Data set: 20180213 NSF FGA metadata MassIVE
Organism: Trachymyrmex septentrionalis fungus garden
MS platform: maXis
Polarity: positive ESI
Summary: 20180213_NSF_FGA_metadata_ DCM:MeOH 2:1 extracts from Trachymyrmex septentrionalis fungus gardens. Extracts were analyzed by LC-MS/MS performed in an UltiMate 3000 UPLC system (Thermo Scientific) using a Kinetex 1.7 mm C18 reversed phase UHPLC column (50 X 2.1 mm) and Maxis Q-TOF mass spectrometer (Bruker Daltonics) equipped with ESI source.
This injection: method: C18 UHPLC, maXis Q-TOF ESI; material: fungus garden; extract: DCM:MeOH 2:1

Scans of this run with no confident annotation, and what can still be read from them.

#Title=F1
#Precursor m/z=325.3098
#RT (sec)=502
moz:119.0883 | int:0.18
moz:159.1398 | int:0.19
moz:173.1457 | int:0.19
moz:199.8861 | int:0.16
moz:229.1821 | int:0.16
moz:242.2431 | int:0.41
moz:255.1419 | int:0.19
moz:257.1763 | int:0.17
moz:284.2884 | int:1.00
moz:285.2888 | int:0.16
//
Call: Unassigned.

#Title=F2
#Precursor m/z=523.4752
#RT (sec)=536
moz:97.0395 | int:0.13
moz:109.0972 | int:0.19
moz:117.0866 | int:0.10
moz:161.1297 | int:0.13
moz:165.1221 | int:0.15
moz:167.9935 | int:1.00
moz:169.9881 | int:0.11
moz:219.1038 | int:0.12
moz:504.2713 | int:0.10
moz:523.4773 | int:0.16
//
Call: By mass alone: 165.1221 C6H17N2O3+, 97.0395 C4H5N2O+.

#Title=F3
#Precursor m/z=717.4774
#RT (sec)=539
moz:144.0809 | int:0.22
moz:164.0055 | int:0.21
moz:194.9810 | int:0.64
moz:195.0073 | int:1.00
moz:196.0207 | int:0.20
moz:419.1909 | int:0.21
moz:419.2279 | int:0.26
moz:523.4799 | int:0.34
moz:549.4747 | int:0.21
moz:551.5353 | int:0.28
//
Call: By mass alone: 144.0809 C10H10N+.

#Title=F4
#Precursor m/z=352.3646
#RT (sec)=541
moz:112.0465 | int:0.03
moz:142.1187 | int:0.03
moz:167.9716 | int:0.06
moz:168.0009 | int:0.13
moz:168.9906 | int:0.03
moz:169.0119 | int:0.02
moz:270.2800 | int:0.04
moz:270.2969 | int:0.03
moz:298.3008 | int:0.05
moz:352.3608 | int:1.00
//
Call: Unassigned.

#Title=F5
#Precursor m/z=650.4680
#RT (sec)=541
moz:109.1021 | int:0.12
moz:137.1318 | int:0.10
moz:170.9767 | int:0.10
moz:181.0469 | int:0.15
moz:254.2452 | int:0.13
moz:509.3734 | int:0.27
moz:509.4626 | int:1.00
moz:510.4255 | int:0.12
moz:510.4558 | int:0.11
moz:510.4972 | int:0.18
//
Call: By mass alone: 109.1021 C8H13+.

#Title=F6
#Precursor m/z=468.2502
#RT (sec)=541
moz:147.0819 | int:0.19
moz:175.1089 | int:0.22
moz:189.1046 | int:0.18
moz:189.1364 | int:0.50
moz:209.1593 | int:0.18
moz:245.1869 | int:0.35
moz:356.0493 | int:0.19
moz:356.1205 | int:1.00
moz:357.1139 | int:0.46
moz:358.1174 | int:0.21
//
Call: No confident match or formula.

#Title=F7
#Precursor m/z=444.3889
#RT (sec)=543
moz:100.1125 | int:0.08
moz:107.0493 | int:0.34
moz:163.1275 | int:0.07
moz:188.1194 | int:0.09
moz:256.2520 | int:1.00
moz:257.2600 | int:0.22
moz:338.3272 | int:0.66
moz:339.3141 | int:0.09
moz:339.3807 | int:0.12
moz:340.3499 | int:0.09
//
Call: By mass alone: 100.1125 C6H14N+.

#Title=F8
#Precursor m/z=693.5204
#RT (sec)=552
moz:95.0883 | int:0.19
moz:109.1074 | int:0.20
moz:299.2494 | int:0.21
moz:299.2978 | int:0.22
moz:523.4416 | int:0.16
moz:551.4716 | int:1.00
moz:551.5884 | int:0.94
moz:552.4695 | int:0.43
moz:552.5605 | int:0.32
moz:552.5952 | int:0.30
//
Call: Ion formula probably C37H75NO8P+. What was isolated is the M+1 isotope of that ion.

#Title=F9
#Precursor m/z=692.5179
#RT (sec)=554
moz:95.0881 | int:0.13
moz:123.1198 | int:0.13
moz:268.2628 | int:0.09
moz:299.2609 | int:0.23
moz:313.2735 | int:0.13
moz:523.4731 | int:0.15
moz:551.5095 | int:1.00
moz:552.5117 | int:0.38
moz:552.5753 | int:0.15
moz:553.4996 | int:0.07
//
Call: Composition C37H75NO8P+; not identified further.

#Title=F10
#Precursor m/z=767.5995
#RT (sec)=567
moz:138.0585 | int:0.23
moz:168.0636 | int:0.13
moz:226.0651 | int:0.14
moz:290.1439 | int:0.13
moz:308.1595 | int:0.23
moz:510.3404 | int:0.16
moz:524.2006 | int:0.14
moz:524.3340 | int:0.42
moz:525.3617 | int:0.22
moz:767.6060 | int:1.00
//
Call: No annotation.

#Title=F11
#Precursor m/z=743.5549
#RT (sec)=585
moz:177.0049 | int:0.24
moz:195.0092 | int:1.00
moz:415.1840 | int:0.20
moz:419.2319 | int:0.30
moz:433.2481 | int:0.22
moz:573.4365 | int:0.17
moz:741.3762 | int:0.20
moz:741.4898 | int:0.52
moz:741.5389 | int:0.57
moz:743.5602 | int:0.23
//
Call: Unassigned.

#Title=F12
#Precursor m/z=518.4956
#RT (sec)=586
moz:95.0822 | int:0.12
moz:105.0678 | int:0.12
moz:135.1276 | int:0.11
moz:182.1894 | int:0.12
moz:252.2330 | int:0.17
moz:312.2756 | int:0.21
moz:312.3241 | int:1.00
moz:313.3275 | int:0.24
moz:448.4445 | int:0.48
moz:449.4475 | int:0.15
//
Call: Ion formula probably C34H64NO2+. This scan alone may not settle the call.

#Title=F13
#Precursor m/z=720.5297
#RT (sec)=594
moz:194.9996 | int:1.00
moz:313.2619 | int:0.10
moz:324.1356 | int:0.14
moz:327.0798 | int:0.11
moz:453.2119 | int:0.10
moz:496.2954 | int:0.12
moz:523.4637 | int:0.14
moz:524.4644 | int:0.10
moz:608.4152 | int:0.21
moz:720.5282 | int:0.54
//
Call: Ranked ion formulas (unconfirmed): C42H75NO6P+ (76% of fragment height).

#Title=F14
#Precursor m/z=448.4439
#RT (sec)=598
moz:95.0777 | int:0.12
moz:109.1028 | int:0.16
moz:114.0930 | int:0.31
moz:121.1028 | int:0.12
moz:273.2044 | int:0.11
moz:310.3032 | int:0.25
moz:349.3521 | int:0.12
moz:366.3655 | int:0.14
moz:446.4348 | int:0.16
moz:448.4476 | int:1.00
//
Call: Not annotated.

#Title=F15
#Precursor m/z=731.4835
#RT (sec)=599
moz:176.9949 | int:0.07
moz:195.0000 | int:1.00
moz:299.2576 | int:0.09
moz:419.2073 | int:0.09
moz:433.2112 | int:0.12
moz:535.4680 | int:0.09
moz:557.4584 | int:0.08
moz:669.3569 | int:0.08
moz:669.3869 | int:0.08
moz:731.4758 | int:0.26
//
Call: Ion formula probably C37H73NaO10P+.
Annotated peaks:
- 731.4758 = C37H73NaO10P+ (precursor)
- 557.4584 = C36H61O4+
- 299.2576 = C18H35O3+
